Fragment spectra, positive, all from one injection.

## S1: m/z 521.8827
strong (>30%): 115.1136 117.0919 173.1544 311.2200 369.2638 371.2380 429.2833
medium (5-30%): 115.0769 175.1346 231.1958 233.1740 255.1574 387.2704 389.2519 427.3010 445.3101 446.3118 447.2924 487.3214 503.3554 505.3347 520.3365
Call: Fragments with one fitting formula: 173.1544 C10H21O2+, 117.0919 C6H13O2+. Retention 8.0 min.

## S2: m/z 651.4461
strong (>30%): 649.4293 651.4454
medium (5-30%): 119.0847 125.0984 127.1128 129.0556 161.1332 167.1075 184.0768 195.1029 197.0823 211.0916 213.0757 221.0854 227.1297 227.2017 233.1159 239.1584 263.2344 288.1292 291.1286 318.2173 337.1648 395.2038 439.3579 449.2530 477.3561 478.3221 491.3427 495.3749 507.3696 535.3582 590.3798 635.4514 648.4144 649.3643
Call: Fragments with one fitting formula: 167.1075 C10H15O2+, 161.1332 C12H17+, 129.0556 C6H9O3+, 127.1128 C8H15O+. Retention 8.1 min.

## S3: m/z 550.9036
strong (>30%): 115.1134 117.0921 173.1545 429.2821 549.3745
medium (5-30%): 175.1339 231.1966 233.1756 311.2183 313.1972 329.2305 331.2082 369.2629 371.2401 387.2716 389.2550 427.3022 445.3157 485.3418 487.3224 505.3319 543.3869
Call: Fragments with one fitting formula: 173.1545 C10H21O2+, 117.0921 C6H13O2+. Retention 8.2 min.

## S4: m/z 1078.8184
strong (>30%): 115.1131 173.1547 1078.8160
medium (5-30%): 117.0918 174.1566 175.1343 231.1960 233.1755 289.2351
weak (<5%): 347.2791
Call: Fragments with one fitting formula: 173.1547 C10H21O2+, 117.0918 C6H13O2+. Retention 8.2 min.

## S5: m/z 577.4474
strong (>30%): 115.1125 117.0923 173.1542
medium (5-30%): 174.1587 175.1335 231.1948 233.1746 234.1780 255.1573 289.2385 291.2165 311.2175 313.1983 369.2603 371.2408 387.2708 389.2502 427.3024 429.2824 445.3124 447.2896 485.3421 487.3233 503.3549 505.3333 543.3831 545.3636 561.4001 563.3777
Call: Best ion formula, uncertain: C35H61O6+. This scan alone may not settle the call. Retention 8.3 min.
Peaks:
- m/z 115.1125 C7H15O+
- m/z 173.1542 C10H21O2+
- m/z 175.1335 C9H19O3+
- m/z 231.1948 C13H27O3+
- m/z 233.1746 C12H25O4+
- m/z 289.2385 C16H33O4+
- m/z 291.2165 C15H31O5+
- m/z 371.2408 C20H35O6+

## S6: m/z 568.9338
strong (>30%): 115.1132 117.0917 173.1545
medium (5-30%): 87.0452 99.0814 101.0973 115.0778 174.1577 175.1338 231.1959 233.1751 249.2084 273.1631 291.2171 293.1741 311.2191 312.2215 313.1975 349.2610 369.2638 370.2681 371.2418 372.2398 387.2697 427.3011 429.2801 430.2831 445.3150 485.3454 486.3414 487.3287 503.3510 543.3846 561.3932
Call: Fragments with one fitting formula: 173.1545 C10H21O2+, 117.0917 C6H13O2+, 99.0814 C6H11O+. Retention 8.4 min.

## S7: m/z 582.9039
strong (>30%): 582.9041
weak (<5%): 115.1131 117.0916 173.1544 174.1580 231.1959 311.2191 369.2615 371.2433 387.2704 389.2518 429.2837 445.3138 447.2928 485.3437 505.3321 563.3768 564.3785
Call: Fragments with one fitting formula: 173.1544 C10H21O2+, 117.0916 C6H13O2+. Retention 8.4 min.

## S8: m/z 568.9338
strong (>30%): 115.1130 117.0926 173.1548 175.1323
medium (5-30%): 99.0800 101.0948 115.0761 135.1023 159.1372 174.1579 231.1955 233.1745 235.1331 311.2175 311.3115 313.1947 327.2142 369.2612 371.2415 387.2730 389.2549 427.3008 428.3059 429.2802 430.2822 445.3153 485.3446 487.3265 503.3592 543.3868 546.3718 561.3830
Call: Fragments with one fitting formula: 173.1548 C10H21O2+, 135.1023 C6H15O3+, 115.0761 C6H11O2+. Retention 8.4 min.

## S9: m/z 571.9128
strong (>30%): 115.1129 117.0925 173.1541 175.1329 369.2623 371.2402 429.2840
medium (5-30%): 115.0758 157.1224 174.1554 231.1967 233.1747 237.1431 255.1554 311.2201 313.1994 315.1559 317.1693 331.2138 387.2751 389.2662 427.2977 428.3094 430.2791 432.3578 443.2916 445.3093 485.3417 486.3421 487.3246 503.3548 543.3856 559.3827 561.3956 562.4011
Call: Fragments with one fitting formula: 173.1541 C10H21O2+, 115.0758 C6H11O2+. Retention 8.4 min.

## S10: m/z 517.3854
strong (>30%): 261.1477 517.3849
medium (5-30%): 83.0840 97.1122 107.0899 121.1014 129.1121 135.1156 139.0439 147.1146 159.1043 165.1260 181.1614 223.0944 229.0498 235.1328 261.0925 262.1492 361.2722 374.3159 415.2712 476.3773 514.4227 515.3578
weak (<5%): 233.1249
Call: Ion C30H54NaO5+, likely [M+Na]+ of C30H54O5; structure open. This scan alone may not settle the call. Retention 8.4 min.
Peaks:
- m/z 121.1014 C9H13+
- m/z 165.1260 C9H18NaO+
- m/z 223.0944 C10H16NaO4+
- m/z 235.1328 C14H19O3+
- m/z 517.3849 C30H54NaO5+ (precursor)

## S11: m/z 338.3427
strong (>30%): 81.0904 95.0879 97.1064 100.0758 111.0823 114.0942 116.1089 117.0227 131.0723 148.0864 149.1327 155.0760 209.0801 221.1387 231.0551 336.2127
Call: Best ion formula, uncertain: C22H44NO+. This scan alone may not settle the call. Some main peaks are unassigned, so the spectrum may be mixed. Retention 8.4 min.

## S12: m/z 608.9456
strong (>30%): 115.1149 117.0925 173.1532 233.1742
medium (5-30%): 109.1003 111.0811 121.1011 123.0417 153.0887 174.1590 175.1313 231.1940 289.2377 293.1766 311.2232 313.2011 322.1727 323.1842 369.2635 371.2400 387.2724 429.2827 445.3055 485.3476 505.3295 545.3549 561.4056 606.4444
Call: Fragments with one fitting formula: 121.1011 C9H13+, 111.0811 C7H11O+. Retention 8.4 min.

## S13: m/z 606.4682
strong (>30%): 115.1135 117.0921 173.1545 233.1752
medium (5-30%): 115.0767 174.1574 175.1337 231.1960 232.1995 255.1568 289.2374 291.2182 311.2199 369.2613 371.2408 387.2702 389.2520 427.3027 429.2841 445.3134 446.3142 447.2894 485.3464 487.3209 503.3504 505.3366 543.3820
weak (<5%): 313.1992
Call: Fragments with one fitting formula: 173.1545 C10H21O2+, 117.0921 C6H13O2+. Retention 8.5 min.

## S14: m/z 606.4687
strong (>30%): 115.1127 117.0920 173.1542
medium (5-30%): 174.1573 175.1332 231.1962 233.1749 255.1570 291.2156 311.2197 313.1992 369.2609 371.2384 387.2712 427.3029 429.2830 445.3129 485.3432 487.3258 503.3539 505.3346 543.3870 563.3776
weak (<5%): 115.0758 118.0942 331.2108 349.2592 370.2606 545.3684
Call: Fragments with one fitting formula: 173.1542 C10H21O2+, 117.0920 C6H13O2+, 115.1127 C7H15O+. Retention 8.5 min.

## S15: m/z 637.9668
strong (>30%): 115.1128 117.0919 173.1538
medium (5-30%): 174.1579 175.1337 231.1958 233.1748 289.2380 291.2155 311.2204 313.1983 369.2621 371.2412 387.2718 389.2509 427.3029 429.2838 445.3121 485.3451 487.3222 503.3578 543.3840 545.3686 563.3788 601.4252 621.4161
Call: Fragments with one fitting formula: 117.0919 C6H13O2+, 115.1128 C7H15O+. Retention 8.6 min.

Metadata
Source: Homo sapiens
MS platform: maXis
Side: Right
Time: clinic visit
Material: face skin swab
Extract: methanol 100%
Clinical group: transplant recipients, chronic illness
Method: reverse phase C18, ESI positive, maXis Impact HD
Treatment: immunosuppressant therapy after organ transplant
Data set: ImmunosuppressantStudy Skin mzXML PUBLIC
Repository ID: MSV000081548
